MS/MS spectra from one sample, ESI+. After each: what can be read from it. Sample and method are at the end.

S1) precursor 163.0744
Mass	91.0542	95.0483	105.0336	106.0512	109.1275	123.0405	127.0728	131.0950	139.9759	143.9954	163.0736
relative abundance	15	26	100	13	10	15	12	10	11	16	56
ann	C7H7+	C6H7O+	C7H5O+	-	-	-	-	-	-	-	C10H11O2+ precursor
Annotation?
Ion C10H11O2+, likely [M+H]+ of C10H10O2; structure open. A better scan would help confirm this. Estimated probability 0.71. RT 1.4 min.
Candidates for C10H10O2 [M+H]+, with the chance of each: 0.35 Benzoylacetone, CC(=O)CC(=O)c1ccccc1; 0.28 Allyl benzoate, C=CCOC(=O)c1ccccc1; 0.37 not listed

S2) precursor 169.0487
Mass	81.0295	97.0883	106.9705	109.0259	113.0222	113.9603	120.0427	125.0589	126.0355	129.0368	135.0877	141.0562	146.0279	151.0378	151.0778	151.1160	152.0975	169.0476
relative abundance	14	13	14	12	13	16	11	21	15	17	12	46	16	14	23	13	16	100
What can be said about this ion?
Ion formula probably C8H9O4+. A better scan would help confirm this. RT 1.4 min.

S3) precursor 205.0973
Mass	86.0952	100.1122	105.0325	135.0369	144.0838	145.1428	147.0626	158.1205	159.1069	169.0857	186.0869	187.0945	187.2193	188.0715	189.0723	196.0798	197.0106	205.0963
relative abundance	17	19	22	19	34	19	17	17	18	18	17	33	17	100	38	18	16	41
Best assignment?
The ion is C11H13N2O2+. Some main peaks are unassigned, so the spectrum may be mixed. RT 1.4 min.

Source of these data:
Species: Homo sapiens
Mass spectrometer: maXis
Preparation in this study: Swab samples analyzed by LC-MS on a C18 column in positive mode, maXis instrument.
This injection: method: C18 column, positive mode, maXis; material: swab, mouth
Data set: Surferbiome London
